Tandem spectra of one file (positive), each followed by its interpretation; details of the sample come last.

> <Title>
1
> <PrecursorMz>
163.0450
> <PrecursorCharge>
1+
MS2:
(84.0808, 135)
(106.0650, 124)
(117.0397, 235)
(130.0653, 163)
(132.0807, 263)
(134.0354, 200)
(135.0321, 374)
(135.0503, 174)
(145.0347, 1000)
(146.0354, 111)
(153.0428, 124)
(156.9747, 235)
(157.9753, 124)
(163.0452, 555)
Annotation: Losses from the precursor: H2O to 145.0347, CO to 135.0503, CH2O2 to 117.0397. By mass alone: 130.0653 C9H8N+. tR 0.3 min.

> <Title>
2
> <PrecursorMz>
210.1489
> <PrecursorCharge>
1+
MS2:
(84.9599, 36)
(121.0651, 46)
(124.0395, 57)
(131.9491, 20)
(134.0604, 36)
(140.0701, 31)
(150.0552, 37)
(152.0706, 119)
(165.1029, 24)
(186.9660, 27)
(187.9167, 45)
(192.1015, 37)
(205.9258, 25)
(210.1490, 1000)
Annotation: Ion C12H20NO2+, likely [M+H]+ of C12H19NO2; structure open. tR 0.5 min.

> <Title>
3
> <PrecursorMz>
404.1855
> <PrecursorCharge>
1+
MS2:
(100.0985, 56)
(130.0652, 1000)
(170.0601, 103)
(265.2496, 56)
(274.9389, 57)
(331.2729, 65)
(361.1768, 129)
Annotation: Ranked ion formulas (unconfirmed): C25H26NO4+, score 0.53. Under C25H26NO4+: main product ions: 170.0601 C11H8NO+, 130.0652 C9H8N+. tR 5.2 min.

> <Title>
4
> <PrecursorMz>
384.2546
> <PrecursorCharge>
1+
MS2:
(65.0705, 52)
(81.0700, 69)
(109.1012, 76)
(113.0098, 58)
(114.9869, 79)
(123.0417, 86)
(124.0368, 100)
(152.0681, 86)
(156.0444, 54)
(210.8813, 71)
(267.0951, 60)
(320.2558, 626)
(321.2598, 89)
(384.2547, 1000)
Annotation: By mass alone: 109.1012 C8H13+, 81.0700 C6H9+. tR 5.9 min.

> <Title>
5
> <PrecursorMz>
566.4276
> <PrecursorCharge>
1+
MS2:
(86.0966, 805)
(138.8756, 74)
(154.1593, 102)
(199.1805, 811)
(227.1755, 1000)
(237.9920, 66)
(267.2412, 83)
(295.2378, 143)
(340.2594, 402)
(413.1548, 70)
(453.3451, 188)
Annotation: Tentatively Viscumamide, CCC(C)C1NC(=O)C(CC(C)C)NC(=O)C(C(C)CC)NC(=O)C(CC(C)C)NC(=O)C(CC(C)C)NC1=O or a related isomer (C30H55N5O5, [M+H]+). Class: Carboxylic acids and derivatives. tR 6.4 min.
Ranked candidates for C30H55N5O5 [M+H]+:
- 0.19 CC(C)CC1NC(=O)C(CC(C)C)NC(=O)C(CC(C)C)NC(=O)C(CC(C)C)NC(=O)C(CC(C)C)NC1=O
- 0.13 Viscumamide, CCC(C)C1NC(=O)C(CC(C)C)NC(=O)C(C(C)CC)NC(=O)C(CC(C)C)NC(=O)C(CC(C)C)NC1=O
- 0.07 Clavatustide C, CCC(C)C1NC(=O)C(CC(C)C)NC(=O)C(CC(C)C)NC(=O)C(CC(C)C)NC(=O)C(C(C)CC)NC1=O
- 0.07 Cyclo-(L-Ile-Leu-Leu-Leu-Leu), CCC(C)C1NC(=O)C(CC(C)C)NC(=O)C(CC(C)C)NC(=O)C(CC(C)C)NC(=O)C(CC(C)C)NC1=O
- 0.54 something else
Peak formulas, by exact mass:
- m/z 86.0966 C5H12N+
- m/z 154.1593 C10H20N+
- m/z 199.1805 C11H23N2O+
- m/z 227.1755 C12H23N2O2+
- m/z 295.2378 C17H31N2O2+
- m/z 340.2594 C18H34N3O3+

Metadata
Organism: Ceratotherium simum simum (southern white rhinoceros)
Instrument: Q Exactive
Sample: sex: male; method: C18 reverse phase, positive ESI, Q Exactive; material: feces; health: healthy; extract: methanol-water (1:1)
Title: SD Zoo - Rhino fecal samples 2019
Tags: Rhino, fecal
Repository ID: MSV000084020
